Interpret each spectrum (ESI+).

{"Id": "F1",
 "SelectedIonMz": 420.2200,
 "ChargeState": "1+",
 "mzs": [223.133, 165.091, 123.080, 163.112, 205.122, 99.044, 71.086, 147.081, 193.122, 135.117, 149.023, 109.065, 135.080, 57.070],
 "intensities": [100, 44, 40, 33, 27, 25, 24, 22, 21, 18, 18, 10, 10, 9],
 "ion": ["C13H19O3+", "C10H13O2+", "C8H11O+", "C11H15O+", "C13H17O2+", "C5H7O2+", "C5H11+", "C10H11O+", "C12H17O2+", "C10H15+", "C8H5O3+", "C7H9O+", "C9H11O+", "C4H9+"]}
Assignment: Likely formula C19H30O9 ([M+NH4]+, ion C19H34NO9+). This scan alone may not settle the call. Estimated probability 0.79. RT 0.8 min.

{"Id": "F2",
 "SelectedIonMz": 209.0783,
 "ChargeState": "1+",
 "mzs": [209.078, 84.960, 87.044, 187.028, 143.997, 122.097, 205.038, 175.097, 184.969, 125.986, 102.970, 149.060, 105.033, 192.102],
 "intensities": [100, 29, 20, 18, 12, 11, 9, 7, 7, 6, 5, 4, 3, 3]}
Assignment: Ion formula C9H14NaO4+; adduct and structure open. This ion alone may not settle the call. RT 0.8 min.

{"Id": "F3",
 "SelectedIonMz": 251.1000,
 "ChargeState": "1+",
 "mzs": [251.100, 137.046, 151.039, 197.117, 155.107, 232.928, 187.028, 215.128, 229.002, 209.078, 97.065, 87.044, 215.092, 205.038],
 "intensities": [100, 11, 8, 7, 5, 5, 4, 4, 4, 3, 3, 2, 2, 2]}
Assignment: Tentative composition C10H16N2NaO4+. This ion alone may not settle the call. RT 0.8 min.

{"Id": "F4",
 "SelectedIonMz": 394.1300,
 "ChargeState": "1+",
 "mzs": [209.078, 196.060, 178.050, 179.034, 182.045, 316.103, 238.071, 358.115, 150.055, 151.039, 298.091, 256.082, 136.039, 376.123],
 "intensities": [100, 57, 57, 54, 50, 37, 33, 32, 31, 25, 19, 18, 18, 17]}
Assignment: Ranked ion formulas (unconfirmed): C13H25NNaO11+ 0.17. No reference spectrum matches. RT 0.8 min.

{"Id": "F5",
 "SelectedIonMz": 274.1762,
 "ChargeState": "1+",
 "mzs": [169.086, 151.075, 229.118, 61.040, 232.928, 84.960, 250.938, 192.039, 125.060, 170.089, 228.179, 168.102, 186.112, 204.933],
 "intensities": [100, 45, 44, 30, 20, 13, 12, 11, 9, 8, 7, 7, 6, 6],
 "ion": ["C9H13O3+", "C9H11O2+", "C10H17N2O4+ (C2H7N lost)", "", "", "", "", "", "C7H9O2+", "", "", "C9H14NO2+", "C9H16NO3+ (C3H8N2O lost)", ""]}
Assignment: Likely formula C12H23N3O4 ([M+H]+, ion C12H24N3O4+). This scan alone may not settle the call. Estimated probability 0.83. RT 1.0 min.

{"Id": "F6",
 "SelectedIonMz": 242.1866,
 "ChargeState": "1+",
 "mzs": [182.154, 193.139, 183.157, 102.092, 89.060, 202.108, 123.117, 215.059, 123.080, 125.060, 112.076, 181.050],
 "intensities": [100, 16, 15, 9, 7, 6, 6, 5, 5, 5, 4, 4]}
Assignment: Small ions: 123.117 C9H15+, 89.060 C4H9O2+. No formula scored well. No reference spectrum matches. RT 1.0 min.

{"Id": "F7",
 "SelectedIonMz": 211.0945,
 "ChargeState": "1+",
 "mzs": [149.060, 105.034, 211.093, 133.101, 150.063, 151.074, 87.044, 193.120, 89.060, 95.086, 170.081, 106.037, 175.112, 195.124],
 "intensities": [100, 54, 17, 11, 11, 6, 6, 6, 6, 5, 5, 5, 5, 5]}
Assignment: Tentative composition C9H16NaO4+. This ion alone may not settle the call. RT 1.1 min.

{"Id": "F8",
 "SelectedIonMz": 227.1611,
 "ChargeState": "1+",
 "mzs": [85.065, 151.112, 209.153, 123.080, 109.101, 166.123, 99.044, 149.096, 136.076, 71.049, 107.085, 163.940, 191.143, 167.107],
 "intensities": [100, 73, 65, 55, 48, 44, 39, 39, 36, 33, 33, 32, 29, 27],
 "ion": ["C5H9O+", "C10H15O+ (C3H8O2 lost)", "C13H21O2+ (H2O lost)", "C8H11O+", "C8H13+", "", "C5H7O2+", "C10H13O+ (C3H10O2 lost)", "", "C4H7O+", "C8H11+", "", "C13H19O+ (2 H2O lost)", "C10H15O2+ (C3H8O lost)"]}
Assignment: Tentative composition C13H23O3+. Estimated probability 0.83. RT 1.2 min.

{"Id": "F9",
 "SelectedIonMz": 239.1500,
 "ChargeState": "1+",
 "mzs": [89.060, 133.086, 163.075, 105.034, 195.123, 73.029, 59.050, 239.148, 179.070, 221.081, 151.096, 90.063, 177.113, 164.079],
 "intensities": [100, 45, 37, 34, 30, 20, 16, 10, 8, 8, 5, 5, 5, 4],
 "ion": ["C4H9O2+", "C6H13O3+", "", "C7H5O+", "C8H19O5+ (C2H4O lost)", "C3H5O2+", "C3H7O+", "C10H23O6+ (precursor)", "", "", "C6H15O4+ (C4H8O2 lost)", "", "C8H17O4+ (C2H6O2 lost)", ""]}
Assignment: Likely pentaethylene glycol, OCCOCCOCCOCCOCCO or a close isomer (C10H22O6, [M+H]+). Class: Organooxygen compounds. Estimated probability 0.72. RT 1.2 min.
Structure candidates for C10H22O6 [M+H]+, most likely first: pentaethylene glycol, OCCOCCOCCOCCOCCO 0.45 | other 0.55

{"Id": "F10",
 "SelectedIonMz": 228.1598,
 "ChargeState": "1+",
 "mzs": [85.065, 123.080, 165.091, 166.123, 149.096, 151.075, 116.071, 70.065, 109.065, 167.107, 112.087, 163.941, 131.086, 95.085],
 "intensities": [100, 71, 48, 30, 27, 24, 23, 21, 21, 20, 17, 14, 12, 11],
 "ion": ["C5H9O+", "C8H11O+", "C10H13O2+ (C2H9NO lost)", "C10H16NO+ (C2H6O2 lost)", "C10H13O+ (C2H9NO2 lost)", "C9H11O2+ (C3H11NO lost)", "C5H10NO2+", "C4H8N+", "C7H9O+", "C10H15O2+ (C2H7NO lost)", "", "", "C10H11+ (C2H11NO3 lost)", "C7H11+"]}
Assignment: Tentative composition C12H22NO3+. Estimated probability 0.76. RT 1.3 min.

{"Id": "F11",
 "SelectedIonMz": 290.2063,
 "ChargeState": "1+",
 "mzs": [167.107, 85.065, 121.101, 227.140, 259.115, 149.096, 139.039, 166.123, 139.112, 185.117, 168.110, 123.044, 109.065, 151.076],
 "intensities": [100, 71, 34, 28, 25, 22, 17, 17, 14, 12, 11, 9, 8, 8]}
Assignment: Ranked ion formulas (unconfirmed): C13H28N3O4+ 0.14. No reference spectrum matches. RT 1.3 min.

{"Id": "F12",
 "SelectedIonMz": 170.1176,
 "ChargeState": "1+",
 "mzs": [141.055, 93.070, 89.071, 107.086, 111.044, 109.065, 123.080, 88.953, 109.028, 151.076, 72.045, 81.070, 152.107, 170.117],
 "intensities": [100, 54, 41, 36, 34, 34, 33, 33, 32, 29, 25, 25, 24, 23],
 "ion": ["", "C7H9+ (C2H7NO2 lost)", "", "C8H11+ (CH5NO2 lost)", "C6H7O2+ (C3H9N lost)", "C7H9O+ (C2H7NO lost)", "C8H11O+ (CH5NO lost)", "", "", "", "C3H6NO+ (C6H10O lost)", "C6H9+ (C3H7NO2 lost)", "C9H14NO+ (H2O lost)", "C9H16NO2+ (precursor)"]}
Assignment: Likely formula C9H15NO2 ([M+H]+, ion C9H16NO2+). Estimated probability 0.77. RT 1.3 min.

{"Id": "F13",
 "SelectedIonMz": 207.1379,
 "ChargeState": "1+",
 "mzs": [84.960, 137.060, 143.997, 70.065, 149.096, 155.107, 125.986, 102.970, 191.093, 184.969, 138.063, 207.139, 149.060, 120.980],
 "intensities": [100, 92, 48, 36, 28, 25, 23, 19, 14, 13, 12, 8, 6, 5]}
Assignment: Small ions: 70.065 C4H8N+. No formula scored well. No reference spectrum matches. RT 1.4 min.

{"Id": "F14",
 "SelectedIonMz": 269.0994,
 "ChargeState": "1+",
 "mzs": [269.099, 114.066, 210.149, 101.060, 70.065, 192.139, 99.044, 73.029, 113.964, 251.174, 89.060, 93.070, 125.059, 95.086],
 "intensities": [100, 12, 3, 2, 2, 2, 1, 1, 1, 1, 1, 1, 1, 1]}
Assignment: Small ions: 95.086 C7H11+, 93.070 C7H9+, 89.060 C4H9O2+, 73.029 C3H5O2+, 70.065 C4H8N+. No formula scored well. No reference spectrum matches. RT 1.5 min.

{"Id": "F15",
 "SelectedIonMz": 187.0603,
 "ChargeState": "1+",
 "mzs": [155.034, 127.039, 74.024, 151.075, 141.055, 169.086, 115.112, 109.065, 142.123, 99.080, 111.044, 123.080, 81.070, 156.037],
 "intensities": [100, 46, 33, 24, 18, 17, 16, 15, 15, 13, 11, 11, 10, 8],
 "ion": ["C7H7O4+ (CH4O lost)", "C6H7O3+ (C2H4O2 lost)", "", "", "C7H9O3+ (CH2O2 lost)", "", "", "C7H9O+ (CH2O4 lost)", "", "C6H11O+ (C2O4 lost)", "C6H7O2+ (C2H4O3 lost)", "", "C6H9+", ""]}
Assignment: Likely formula C8H10O5 ([M+H]+, ion C8H11O5+). Estimated probability 0.79. RT 1.5 min.

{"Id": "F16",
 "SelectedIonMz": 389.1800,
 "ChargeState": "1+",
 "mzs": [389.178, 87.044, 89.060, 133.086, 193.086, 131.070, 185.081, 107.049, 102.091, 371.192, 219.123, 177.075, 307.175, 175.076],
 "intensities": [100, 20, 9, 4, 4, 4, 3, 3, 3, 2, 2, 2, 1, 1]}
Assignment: Small ions: 89.060 C4H9O2+, 87.044 C4H7O2+. No formula scored well. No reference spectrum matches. RT 1.6 min.

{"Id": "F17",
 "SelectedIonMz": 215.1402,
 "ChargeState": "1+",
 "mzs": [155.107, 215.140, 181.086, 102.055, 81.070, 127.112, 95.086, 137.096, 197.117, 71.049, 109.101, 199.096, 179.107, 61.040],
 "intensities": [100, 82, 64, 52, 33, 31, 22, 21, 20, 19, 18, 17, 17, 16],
 "ion": ["C9H15O2+ (CH4N2O lost)", "C10H19N2O3+ (precursor)", "", "C4H8NO2+", "C6H9+", "C8H15O+ (C2H4N2O2 lost)", "C7H11+", "C9H13O+ (CH6N2O2 lost)", "", "C4H7O+", "C8H13+", "", "", ""]}
Assignment: Likely formula C10H18N2O3 ([M+H]+, ion C10H19N2O3+). Estimated probability 0.85. RT 1.8 min.

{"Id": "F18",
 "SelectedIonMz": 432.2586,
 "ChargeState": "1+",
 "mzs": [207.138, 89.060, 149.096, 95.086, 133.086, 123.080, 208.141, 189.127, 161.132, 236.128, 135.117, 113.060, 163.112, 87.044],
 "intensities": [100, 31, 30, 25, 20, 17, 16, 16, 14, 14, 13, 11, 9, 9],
 "ion": ["C13H19O2+", "C4H9O2+", "C10H13O+", "C7H11+", "C6H13O3+", "C8H11O+", "", "C13H17O+", "C12H17+", "C13H18NO3+", "C10H15+", "C6H9O2+", "C11H15O+", "C4H7O2+"]}
Assignment: Likely formula C21H34O8 ([M+NH4]+, ion C21H38NO8+). Estimated probability 0.76. RT 1.8 min.

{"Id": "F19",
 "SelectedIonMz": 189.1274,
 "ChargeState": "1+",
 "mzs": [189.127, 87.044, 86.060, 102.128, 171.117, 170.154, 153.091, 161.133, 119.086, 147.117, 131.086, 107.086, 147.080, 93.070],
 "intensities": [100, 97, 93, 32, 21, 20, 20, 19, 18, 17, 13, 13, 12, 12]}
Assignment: Ion formula C13H17O+; adduct and structure open. RT 1.8 min.

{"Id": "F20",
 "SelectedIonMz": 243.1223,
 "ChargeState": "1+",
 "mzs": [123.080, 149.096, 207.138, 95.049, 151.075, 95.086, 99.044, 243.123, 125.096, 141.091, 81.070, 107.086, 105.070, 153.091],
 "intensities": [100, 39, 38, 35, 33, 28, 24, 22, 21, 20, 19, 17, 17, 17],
 "ion": ["C8H11O+", "C10H13O+ (C2H6O4 lost)", "", "C6H7O+", "C9H11O2+ (C3H8O3 lost)", "C7H11+", "C5H7O2+", "C12H19O5+ (precursor)", "C8H13O+", "C8H13O2+", "C6H9+", "C8H11+", "C8H9+", "C9H13O2+ (C3H6O3 lost)"]}
Assignment: Likely formula C12H18O5 ([M+H]+, ion C12H19O5+). Estimated probability 0.87. RT 1.8 min.

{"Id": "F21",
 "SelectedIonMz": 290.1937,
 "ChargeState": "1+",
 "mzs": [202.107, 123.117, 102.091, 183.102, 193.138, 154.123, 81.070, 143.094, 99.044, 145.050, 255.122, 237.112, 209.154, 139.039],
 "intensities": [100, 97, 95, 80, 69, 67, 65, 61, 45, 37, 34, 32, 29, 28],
 "ion": ["C9H16NO4+ (C5H12O lost)", "C9H15+", "C5H12NO+", "", "", "C9H16NO+", "C6H9+", "", "C5H7O2+", "C6H9O4+", "", "", "C13H21O2+ (CH7NO3 lost)", "C7H7O3+"]}
Assignment: Tentative composition C14H28NO5+. This scan alone may not settle the call. Estimated probability 0.61. RT 1.8 min.

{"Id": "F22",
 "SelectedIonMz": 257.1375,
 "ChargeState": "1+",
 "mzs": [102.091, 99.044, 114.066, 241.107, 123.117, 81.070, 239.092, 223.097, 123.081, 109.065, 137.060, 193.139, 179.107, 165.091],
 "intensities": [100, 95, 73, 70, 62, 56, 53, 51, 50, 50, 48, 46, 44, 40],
 "ion": ["", "C5H7O2+", "", "C12H17O5+ (CH4 lost)", "C9H15+", "C6H9+", "", "C12H15O4+ (CH6O lost)", "C8H11O+", "C7H9O+", "C8H9O2+", "", "C11H15O2+ (C2H6O3 lost)", "C10H13O2+ (C3H8O3 lost)"]}
Assignment: Ion formula C13H21O5+; adduct and structure open. This scan alone may not settle the call. Estimated probability 0.95. RT 1.8 min.

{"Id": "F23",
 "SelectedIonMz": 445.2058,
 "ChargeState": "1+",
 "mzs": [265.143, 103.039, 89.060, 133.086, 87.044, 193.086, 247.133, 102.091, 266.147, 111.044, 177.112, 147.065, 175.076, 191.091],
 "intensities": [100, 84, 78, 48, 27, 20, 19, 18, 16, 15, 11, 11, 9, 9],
 "ion": ["C15H21O4+", "C4H7O3+", "C4H9O2+", "C6H13O3+", "C4H7O2+", "C11H13O3+", "C15H19O3+", "", "", "C6H7O2+", "C8H17O4+", "C6H11O4+", "C11H11O2+", "C8H15O5+"]}
Assignment: Tentatively dihydrophaseic acid 4-O-glucoside, CC(C=CC1(O)C2(C)COC1(C)CC(OC1OC(CO)C(O)C(O)C1O)C2)=CC(=O)O or a related isomer (C21H32O10, [M+H]+). Estimated probability 0.57. RT 1.9 min.
Structure candidates for C21H32O10 [M+H]+, most likely first: dihydrophaseic acid 4-O-glucoside, CC(C=CC1(O)C2(C)COC1(C)CC(OC1OC(CO)C(O)C(O)C1O)C2)=CC(=O)O 0.27 | other 0.73

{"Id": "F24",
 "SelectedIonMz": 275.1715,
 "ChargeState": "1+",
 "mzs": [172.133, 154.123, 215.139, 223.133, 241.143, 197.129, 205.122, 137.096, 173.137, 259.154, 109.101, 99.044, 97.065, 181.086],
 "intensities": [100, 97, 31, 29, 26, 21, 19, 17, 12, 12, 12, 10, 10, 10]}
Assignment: Small ions: 109.101 C8H13+. Ranked ion formulas (unconfirmed): C11H23N4O4+ 0.23. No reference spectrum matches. RT 1.9 min.

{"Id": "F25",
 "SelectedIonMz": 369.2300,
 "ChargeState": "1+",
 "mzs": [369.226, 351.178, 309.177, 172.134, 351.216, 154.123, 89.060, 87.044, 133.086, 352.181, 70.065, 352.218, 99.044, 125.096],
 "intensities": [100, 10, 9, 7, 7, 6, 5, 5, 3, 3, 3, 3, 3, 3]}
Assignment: Small ions: 89.060 C4H9O2+, 87.044 C4H7O2+, 70.065 C4H8N+. No formula scored well. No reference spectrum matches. RT 1.9 min.

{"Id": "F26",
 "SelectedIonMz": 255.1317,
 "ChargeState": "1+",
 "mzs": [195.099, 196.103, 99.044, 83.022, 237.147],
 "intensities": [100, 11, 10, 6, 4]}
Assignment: Tentative composition C12H19N2O4+. This spectrum alone may not be enough to confirm it. Much of the strong signal is not assigned to this ion. RT 1.9 min.

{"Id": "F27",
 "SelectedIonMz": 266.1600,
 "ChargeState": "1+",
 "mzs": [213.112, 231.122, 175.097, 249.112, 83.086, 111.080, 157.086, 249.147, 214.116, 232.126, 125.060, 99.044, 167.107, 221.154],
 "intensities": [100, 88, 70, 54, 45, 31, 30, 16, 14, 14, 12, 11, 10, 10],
 "ion": ["C11H17O4+ (2 H2O + NH3 lost)", "C11H19O5+ (H2O + NH3 lost)", "C8H15O4+ (C3H9NO2 lost)", "", "C6H11+", "C7H11O+", "C8H13O3+", "", "", "", "C7H9O2+", "C5H7O2+", "C10H15O2+ (CH9NO4 lost)", ""]}
Assignment: A weak lead: MG 8:1;O2, C11H20O6, [M+NH4]+. Estimated probability 0.78. RT 2.0 min.

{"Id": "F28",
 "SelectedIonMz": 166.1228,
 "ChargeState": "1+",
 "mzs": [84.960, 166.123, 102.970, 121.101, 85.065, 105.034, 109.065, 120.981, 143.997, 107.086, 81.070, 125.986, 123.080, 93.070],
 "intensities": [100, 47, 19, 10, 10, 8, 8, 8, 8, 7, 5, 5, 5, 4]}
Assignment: Ion formula C10H16NO+; adduct and structure open. Much of the strong signal is not assigned to this ion. RT 2.0 min.

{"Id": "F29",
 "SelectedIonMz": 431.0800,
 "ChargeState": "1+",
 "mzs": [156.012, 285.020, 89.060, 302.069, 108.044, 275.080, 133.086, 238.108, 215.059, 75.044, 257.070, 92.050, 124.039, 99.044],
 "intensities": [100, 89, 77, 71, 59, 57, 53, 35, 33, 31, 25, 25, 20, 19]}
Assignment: Small ions: 92.050 C6H6N+, 89.060 C4H9O2+, 75.044 C3H7O2+. No formula scored well. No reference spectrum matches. RT 2.0 min.

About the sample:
Sample origin: Homo sapiens
Acquired on: Q Exactive
Extract: ethanol-water (9:1)
Material: oral cavity swab
Time: day 8
Method: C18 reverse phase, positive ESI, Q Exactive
